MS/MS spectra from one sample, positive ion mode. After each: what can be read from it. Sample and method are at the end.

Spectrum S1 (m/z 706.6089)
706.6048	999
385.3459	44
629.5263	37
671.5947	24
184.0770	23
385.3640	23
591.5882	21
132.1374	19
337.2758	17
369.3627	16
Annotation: Low-mass fragments fit 132.1374 C7H18NO+. Eluted at 8.7 min.

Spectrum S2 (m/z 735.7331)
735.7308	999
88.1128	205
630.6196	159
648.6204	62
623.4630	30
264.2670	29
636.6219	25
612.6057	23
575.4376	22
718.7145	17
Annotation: Low-mass fragments fit 88.1128 C5H14N+. Candidate ion formulas, none certain: C47H95N2O3+ 0.12. Eluted at 8.5 min.

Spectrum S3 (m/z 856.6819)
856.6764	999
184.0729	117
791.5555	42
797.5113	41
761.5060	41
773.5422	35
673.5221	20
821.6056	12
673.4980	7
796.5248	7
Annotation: Best ion formula, uncertain: C49H95NO8P+. Eluted at 8.7 min.

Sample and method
Sample origin: Mus musculus
Study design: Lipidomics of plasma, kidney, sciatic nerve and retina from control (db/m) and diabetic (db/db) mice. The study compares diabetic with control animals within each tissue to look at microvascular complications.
Genotype: db/db
Enos background: +/+
Material: plasma
Health: diabetic
Project: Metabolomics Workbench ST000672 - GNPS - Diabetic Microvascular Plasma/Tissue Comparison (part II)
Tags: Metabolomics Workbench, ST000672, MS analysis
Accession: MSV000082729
